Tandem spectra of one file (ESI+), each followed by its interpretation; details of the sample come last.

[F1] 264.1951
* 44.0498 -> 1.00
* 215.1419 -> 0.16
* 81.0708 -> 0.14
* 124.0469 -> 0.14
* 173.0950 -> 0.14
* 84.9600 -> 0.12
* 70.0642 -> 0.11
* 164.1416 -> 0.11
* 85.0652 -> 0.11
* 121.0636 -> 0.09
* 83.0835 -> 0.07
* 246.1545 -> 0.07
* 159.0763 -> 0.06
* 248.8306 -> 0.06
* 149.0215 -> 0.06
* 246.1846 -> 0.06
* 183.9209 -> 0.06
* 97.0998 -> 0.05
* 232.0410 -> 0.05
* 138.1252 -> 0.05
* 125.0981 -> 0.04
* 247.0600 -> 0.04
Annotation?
Tentative composition C16H26NO2+. RT 20.7 min.
Peaks: m/z 44.0498 C2H6N+ | m/z 70.0642 C4H8N+ (C12H18O2 lost) | m/z 85.0652 C5H9O+ (C11H17NO lost) | m/z 121.0636 C8H9O+ (C8H17NO lost) | m/z 215.1419 C15H19O+ (CH7NO lost) | m/z 246.1846 C16H24NO+ (H2O lost)

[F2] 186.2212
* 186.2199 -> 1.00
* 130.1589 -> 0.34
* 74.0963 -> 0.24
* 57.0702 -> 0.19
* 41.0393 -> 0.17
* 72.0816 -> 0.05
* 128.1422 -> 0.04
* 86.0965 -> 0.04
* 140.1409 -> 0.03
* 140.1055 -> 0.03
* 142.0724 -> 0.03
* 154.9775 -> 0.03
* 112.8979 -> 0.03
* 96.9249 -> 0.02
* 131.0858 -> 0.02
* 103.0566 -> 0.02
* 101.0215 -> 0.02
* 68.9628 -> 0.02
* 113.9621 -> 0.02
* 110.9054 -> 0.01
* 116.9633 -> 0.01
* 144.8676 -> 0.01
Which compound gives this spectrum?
Tentative composition C12H28N+. The call may need more than this one scan. RT 20.8 min.
Peaks: m/z 41.0393 C3H5+ (C9H23N lost) | m/z 57.0702 C4H9+ (C8H19N lost) | m/z 72.0816 C4H10N+ (C8H18 lost) | m/z 74.0963 C4H12N+ (C8H16 lost) | m/z 86.0965 C5H12N+ (C7H16 lost) | m/z 128.1422 C8H18N+ (C4H10 lost) | m/z 130.1589 C8H20N+ (C4H8 lost) | m/z 186.2199 C12H28N+ (precursor)

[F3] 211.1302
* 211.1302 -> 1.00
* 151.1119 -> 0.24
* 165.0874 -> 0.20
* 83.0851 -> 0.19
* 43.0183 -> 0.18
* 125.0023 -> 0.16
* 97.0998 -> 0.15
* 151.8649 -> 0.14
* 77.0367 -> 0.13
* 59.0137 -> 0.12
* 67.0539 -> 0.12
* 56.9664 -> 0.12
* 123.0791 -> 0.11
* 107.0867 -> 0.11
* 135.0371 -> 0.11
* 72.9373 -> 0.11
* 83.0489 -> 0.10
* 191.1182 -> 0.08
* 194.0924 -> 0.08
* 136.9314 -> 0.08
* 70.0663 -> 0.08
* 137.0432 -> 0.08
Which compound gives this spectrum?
Losses from the precursor: C2H6O to 165.0874. Small ions: 83.0851 C6H11+, 43.0183 C2H3O+. RT 20.6 min.

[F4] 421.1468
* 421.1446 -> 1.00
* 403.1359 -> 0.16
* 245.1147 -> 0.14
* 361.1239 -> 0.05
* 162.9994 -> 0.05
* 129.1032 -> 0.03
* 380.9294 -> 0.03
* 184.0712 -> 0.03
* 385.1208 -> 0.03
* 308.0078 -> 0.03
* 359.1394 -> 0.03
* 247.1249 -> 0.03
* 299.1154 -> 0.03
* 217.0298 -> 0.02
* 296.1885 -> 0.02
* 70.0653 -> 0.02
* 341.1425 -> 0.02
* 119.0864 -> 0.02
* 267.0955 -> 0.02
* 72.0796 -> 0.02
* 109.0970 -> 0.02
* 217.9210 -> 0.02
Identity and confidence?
Losses from the precursor: H2O to 403.1359, C2H4O2 to 361.1239, C6H8O6 to 245.1147. Small ions: 70.0653 C4H8N+. RT 21.7 min.

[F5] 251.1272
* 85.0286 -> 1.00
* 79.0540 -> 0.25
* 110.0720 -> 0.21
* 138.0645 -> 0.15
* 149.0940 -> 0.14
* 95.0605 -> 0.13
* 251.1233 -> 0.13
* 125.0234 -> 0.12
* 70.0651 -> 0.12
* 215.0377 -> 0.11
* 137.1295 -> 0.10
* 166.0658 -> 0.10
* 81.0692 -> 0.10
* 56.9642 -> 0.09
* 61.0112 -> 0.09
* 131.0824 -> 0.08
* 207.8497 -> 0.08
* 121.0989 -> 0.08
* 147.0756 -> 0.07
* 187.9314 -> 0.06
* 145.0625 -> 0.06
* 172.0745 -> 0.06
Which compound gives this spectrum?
Small ions: 125.0234 C6H5O3+, 95.0605 C5H7N2+, 85.0286 C4H5O2+, 81.0692 C6H9+, 79.0540 C6H7+, 70.0651 C4H8N+. RT 22.4 min.

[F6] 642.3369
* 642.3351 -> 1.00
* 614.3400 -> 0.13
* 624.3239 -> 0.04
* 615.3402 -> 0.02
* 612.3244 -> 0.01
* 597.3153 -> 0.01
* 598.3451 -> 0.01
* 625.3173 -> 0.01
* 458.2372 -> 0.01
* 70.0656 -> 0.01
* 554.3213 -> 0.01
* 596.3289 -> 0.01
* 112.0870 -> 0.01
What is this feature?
Ranked ion formulas (unconfirmed): C34H48N3O9+, score 0.17. Losses from the precursor: H2O to 624.3239, CO to 614.3400, CH2O to 612.3244. Small ions: 70.0656 C4H8N+. RT 21.8 min.

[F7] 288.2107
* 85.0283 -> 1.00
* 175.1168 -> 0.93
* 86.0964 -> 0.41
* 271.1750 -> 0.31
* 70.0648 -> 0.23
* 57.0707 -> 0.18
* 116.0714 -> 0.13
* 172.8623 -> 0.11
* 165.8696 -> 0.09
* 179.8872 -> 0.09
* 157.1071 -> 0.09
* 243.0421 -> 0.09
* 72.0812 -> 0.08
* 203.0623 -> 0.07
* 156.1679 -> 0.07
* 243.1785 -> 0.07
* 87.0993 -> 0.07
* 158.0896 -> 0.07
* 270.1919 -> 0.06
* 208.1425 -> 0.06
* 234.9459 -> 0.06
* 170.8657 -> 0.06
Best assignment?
Small ions: 86.0964 C5H12N+, 85.0283 C4H5O2+, 72.0812 C4H10N+, 70.0648 C4H8N+. RT 22.6 min.

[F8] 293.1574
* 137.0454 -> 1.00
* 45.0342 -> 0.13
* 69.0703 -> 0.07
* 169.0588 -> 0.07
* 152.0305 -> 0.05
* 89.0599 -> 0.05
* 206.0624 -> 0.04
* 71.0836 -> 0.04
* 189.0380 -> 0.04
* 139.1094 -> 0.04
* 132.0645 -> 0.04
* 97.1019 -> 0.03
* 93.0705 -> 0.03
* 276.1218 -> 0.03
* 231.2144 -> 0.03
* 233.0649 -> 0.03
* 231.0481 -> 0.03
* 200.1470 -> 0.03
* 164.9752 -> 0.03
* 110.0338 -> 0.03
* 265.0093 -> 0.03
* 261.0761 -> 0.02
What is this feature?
Small ions: 69.0703 C5H9+. RT 22.6 min.

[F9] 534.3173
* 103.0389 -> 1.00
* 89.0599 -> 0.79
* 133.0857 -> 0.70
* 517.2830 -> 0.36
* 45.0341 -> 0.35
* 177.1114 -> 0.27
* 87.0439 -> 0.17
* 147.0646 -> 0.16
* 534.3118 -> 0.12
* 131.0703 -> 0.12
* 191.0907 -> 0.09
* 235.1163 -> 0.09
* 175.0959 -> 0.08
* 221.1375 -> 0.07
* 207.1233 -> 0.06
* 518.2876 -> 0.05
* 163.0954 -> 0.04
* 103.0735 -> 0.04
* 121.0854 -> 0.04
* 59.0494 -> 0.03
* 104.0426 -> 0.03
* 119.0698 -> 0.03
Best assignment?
Ranked ion formulas (unconfirmed): C28H44N3O7+, score 0.32; C26H49NO8P+, score 0.22. Small ions: 133.0857 C6H13O3+, 131.0703 C6H11O3+, 103.0389 C4H7O3+, 89.0599 C4H9O2+, 87.0439 C4H7O2+, 45.0341 C2H5O+. RT 21.2 min.

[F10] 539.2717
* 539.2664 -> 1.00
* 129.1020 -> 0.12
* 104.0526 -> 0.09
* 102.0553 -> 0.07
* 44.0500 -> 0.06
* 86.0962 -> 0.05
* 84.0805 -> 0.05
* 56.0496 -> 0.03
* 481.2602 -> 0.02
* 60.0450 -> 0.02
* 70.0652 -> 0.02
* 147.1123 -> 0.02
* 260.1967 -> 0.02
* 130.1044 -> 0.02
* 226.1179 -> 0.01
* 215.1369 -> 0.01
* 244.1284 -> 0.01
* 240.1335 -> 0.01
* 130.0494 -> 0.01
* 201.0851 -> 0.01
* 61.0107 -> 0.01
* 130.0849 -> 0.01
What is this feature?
Small ions: 147.1123 C6H15N2O2+, 130.0494 C5H8NO3+, 129.1020 C6H13N2O+, 102.0553 C4H8NO2+, 86.0962 C5H12N+, 84.0805 C5H10N+, 70.0652 C4H8N+, 60.0450 C2H6NO+, 56.0496 C3H6N+, 44.0500 C2H6N+. RT 21.2 min.

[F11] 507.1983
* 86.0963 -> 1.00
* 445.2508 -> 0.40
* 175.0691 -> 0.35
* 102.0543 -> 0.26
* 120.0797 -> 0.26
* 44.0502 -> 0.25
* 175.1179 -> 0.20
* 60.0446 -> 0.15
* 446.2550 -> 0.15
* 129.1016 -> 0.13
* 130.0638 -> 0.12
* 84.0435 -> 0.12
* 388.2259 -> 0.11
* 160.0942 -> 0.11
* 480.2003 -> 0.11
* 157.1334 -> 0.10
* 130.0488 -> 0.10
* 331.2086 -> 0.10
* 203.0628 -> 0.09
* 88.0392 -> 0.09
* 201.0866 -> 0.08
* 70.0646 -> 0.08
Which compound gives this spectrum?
Small ions: 157.1334 C8H17N2O+, 130.0488 C5H8NO3+, 102.0543 C4H8NO2+, 88.0392 C3H6NO2+, 86.0963 C5H12N+, 84.0435 C4H6NO+, 70.0646 C4H8N+, 60.0446 C2H6NO+. RT 20.5 min.

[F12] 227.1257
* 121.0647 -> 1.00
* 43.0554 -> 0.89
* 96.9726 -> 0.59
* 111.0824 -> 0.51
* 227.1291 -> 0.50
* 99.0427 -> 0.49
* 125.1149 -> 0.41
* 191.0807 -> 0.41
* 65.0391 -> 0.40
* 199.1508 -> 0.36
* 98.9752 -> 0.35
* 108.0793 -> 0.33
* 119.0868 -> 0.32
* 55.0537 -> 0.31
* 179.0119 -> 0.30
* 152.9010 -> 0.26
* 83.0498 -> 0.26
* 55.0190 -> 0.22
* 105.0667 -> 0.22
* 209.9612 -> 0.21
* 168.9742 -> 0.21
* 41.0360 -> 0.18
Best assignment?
Small ions: 121.0647 C8H9O+, 55.0537 C4H7+. RT 21.7 min.

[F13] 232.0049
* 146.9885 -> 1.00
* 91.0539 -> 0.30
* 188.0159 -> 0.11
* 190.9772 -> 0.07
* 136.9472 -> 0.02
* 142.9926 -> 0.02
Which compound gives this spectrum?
Losses from the precursor: CO2 to 188.0159. RT 21.7 min.

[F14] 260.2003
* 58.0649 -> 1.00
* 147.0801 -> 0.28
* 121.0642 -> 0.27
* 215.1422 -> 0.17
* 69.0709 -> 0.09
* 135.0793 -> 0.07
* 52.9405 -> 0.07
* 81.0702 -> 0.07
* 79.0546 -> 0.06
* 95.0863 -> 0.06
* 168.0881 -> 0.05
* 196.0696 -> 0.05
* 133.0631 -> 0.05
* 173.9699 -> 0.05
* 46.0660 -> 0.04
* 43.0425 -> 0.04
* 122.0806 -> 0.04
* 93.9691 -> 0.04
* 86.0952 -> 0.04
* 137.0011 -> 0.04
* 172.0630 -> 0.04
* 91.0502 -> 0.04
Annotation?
Composition C17H26NO+; not identified further. This scan alone may not settle the call. RT 20.7 min.
Chance of each structure for C17H27NO2 [M+H-H2O]+: Venlafaxine, COc1ccc(C(CN(C)C)C2(O)CCCCC2)cc1: 0.30 | other: 0.70
Peaks: m/z 46.0660 C2H8N+ | m/z 58.0649 C3H8N+ | m/z 79.0546 C6H7+ (C11H19NO lost) | m/z 81.0702 C6H9+ (C11H17NO lost) | m/z 121.0642 C8H9O+ (C9H17N lost) | m/z 135.0793 C9H11O+ (C8H15N lost) | m/z 147.0801 C10H11O+ (C7H15N lost) | m/z 215.1422 C15H19O+ (C2H7N lost)

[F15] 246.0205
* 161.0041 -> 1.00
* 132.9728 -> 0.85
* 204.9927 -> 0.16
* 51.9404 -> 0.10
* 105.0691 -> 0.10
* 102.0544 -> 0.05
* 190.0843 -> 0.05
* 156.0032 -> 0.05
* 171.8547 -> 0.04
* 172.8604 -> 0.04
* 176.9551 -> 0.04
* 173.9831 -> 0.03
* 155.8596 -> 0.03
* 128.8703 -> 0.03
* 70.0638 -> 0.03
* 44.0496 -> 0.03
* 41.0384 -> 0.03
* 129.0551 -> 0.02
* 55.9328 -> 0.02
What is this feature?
Not annotated. RT 20.6 min.

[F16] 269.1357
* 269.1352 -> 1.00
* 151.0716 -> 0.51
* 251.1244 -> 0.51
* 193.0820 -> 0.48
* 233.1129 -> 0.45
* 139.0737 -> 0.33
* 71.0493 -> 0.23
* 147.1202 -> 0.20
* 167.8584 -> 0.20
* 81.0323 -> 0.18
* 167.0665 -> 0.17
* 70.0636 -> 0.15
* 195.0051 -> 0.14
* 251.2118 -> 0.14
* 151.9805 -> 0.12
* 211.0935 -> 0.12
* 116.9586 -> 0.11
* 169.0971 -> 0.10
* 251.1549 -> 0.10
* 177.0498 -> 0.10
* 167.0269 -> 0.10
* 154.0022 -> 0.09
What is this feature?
Losses from the precursor: H2O to 251.1244, 2 H2O to 233.1129. Small ions: 71.0493 C4H7O+. RT 20.8 min.

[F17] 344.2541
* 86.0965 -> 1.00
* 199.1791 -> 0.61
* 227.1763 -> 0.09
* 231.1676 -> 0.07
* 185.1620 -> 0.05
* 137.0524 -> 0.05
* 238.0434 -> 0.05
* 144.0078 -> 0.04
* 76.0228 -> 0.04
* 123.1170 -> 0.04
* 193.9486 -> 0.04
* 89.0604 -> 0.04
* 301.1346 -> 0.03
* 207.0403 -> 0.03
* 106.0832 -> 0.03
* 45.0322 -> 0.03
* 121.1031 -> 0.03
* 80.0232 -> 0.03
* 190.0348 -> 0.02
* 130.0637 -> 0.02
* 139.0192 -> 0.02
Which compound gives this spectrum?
Ranked ion formulas (unconfirmed): C17H34N3O4+, score 0.26. Small ions: 86.0965 C5H12N+. RT 22.2 min.

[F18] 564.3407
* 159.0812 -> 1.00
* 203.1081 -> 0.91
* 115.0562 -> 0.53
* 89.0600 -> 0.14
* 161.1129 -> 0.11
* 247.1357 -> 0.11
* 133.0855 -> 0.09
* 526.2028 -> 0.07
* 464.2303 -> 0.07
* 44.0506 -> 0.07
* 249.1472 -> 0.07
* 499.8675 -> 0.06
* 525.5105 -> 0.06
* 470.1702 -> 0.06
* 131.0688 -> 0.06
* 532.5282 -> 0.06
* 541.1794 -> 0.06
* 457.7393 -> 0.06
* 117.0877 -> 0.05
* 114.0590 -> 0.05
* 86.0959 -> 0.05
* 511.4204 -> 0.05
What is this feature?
Small ions: 133.0855 C6H13O3+, 89.0600 C4H9O2+, 86.0959 C5H12N+. RT 21.4 min.

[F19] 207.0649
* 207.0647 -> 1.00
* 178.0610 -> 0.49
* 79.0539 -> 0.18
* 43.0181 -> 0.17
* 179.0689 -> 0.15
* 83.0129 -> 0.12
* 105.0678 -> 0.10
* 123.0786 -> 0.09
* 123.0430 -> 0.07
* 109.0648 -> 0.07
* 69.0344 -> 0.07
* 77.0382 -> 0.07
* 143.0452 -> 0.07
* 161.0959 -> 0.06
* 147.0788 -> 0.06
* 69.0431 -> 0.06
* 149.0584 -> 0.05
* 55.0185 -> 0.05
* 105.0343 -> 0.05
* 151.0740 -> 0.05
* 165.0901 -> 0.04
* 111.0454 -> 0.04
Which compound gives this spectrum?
Tentative composition C11H11O4+. The call may need more than this one scan. RT 20.9 min.

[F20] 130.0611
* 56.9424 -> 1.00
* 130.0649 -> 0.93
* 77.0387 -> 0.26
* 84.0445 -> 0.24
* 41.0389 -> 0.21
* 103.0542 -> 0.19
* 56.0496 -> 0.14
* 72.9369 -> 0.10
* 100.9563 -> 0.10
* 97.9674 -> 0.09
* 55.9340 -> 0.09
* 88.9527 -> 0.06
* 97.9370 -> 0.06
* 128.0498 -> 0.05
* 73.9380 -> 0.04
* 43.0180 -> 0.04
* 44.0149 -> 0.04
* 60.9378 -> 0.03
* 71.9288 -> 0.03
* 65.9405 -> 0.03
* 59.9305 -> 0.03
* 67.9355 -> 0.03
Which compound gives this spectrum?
Small ions: 84.0445 C4H6NO+, 77.0387 C6H5+, 56.0496 C3H6N+, 41.0389 C3H5+. RT 20.4 min.

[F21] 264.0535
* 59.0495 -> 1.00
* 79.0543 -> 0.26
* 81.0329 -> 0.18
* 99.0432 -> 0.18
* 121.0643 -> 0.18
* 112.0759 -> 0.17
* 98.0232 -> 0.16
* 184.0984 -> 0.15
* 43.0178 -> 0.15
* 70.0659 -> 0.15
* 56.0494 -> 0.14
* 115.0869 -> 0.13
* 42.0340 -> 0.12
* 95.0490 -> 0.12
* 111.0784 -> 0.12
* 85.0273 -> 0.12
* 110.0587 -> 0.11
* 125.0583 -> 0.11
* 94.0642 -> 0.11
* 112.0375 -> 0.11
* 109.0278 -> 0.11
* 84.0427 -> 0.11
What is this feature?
Small ions: 112.0759 C6H10NO+, 98.0232 C4H4NO2+, 95.0490 C6H7O+, 94.0642 C6H8N+, 79.0543 C6H7+, 59.0495 C3H7O+, 56.0494 C3H6N+, 43.0178 C2H3O+, 42.0340 C2H4N+. RT 21.0 min.

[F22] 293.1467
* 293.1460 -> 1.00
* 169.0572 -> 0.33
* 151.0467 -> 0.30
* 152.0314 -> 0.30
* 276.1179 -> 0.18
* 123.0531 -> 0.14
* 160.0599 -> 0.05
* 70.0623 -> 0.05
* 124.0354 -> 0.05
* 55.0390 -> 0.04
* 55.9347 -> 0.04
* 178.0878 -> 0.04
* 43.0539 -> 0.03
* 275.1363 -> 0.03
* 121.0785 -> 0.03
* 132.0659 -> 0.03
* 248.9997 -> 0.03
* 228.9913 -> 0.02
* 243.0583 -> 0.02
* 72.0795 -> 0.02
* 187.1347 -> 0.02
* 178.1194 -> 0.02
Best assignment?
A weak lead: FA 8:1 amide of glutamine, C13H22N2O4, [M+Na]+. RT 20.4 min.
Peaks: m/z 43.0539 C3H7+ | m/z 123.0531 C4H8N2NaO+ (C9H14O3 lost) | m/z 132.0659 C5H10NO3+ (C8H12NNaO lost) | m/z 151.0467 C5H8N2NaO2+ (C8H14O2 lost) | m/z 152.0314 C5H7NNaO3+ (C8H15NO lost) | m/z 160.0599 C6H10NO4+ (C7H12NNa lost) | m/z 169.0572 C5H10N2NaO3+ (C8H12O lost) | m/z 178.1194 C9H17NNaO+ (C4H5NO3 lost) | m/z 275.1363 C13H20N2NaO3+ (H2O lost) | m/z 293.1460 C13H22N2NaO4+ (precursor)

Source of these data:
Sample origin: Homo sapiens
MS platform: 6545 Q-TOF LC/MS
Title: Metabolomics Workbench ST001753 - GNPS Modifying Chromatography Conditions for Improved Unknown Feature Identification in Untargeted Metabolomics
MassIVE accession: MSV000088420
